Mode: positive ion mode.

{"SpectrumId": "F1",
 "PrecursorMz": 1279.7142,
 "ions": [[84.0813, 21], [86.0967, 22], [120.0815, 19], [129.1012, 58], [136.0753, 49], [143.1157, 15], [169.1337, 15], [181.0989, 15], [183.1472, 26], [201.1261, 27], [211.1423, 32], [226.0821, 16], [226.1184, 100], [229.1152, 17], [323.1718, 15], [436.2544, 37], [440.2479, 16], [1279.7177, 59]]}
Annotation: Fragments with one fitting formula: 169.1337 C9H17N2O+, 86.0967 C5H12N+, 84.0813 C5H10N+. Possible markers: 86.0967 (leucine or isoleucine immonium), 84.0813 (lysine or pipecolate immonium). Formula: undetermined. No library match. Observed at 5.0 min.

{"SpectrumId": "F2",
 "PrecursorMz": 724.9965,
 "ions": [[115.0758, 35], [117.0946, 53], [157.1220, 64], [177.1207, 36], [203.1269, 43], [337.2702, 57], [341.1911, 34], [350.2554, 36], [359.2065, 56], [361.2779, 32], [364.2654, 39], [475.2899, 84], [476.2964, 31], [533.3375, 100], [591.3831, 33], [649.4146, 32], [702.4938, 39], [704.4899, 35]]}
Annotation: Fragments with one fitting formula: 157.1220 C9H17O2+, 115.0758 C6H11O2+. Formula: undetermined. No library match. Observed at 9.6 min.

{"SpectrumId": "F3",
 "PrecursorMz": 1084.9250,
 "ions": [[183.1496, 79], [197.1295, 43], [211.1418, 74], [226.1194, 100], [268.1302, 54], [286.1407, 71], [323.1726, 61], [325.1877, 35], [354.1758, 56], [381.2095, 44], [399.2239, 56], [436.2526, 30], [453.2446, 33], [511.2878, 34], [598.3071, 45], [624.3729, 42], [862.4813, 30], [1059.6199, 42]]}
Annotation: Ion formula probably C71H122NO6+. Much of the strong signal is not assigned to this ion. Observed at 5.2 min.

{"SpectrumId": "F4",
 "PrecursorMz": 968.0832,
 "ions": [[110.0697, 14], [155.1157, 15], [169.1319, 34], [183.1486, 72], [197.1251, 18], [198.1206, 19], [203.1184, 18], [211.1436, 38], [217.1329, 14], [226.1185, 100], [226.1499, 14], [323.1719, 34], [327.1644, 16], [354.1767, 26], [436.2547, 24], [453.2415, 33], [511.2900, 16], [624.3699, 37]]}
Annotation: Formula: undetermined. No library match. Observed at 5.1 min.

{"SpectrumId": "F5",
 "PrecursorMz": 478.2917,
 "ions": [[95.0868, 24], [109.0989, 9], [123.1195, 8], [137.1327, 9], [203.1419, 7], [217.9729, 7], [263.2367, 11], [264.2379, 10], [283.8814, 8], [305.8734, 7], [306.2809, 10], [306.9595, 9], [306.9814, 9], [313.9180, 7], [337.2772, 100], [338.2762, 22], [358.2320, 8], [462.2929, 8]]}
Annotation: The ion is C23H45NO7P+. Observed at 6.2 min.

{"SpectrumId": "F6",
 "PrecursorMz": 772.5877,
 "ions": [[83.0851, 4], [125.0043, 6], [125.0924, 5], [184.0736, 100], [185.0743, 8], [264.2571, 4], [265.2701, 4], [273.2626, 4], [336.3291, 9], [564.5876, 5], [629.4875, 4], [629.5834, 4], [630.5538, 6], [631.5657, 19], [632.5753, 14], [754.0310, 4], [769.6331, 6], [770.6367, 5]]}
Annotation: The ion is C43H83NO8P+. This scan alone may not settle the call. Estimated probability 0.94. Observed at 8.9 min.
Fragment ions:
  632.5753 C37H79NO4P+ loss of C6H4O4
  631.5657 C41H75O4+ loss of C2H8NO4P
  630.5538 C37H77NO4P+ loss of C6H6O4
  184.0736 C5H15NO4P+

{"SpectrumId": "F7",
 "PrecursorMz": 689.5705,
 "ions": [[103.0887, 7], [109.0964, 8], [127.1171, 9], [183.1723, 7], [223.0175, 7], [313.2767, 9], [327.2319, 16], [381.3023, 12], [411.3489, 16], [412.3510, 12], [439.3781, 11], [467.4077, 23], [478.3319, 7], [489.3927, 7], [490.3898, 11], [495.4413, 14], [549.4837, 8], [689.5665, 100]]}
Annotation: Ion formula probably C41H78NaO6+. Observed at 8.6 min.

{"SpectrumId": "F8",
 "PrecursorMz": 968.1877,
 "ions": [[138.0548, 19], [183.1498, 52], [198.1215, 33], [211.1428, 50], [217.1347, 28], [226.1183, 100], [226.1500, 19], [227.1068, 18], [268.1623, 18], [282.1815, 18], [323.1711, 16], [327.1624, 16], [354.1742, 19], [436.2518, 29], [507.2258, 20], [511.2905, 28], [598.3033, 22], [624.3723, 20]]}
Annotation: Fragments with one fitting formula: 138.0548 C7H8NO2+. Formula: undetermined. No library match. Observed at 5.0 min.

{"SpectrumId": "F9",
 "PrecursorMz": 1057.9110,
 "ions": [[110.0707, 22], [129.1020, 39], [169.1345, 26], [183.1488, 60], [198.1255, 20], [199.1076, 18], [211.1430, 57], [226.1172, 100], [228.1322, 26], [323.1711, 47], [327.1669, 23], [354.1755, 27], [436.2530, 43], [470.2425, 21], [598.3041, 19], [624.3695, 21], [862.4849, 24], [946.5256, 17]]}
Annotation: Fragments with one fitting formula: 129.1020 C6H13N2O+, 110.0707 C5H8N3+. Possible markers: 110.0707 (histidine immonium). Formula: undetermined. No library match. Observed at 5.0 min.

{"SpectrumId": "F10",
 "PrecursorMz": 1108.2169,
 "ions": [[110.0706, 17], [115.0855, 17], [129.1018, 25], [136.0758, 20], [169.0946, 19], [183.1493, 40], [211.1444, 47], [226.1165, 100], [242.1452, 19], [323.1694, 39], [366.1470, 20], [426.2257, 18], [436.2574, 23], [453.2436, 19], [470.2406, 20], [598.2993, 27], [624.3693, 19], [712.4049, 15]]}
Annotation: Fragments with one fitting formula: 136.0758 C8H10NO+, 115.0855 C5H11N2O+, 110.0706 C5H8N3+. Possible markers: 136.0758 (tyrosine immonium), 110.0706 (histidine immonium). Formula: undetermined. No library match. Observed at 5.0 min.

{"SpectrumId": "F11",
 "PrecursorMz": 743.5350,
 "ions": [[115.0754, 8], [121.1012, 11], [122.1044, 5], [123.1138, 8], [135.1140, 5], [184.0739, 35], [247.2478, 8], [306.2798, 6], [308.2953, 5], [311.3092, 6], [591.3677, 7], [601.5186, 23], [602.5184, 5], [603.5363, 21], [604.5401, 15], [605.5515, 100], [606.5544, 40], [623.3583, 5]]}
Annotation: Fragments with one fitting formula: 121.1012 C9H13+, 115.0754 C6H11O2+. Formula: undetermined. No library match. Observed at 9.8 min.

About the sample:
Sample origin: Homo sapiens
MS platform: maXis
Extract: methanol-water (4:1)
Method: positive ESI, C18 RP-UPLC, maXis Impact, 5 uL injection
Clinical group: healthy
Material: breast milk
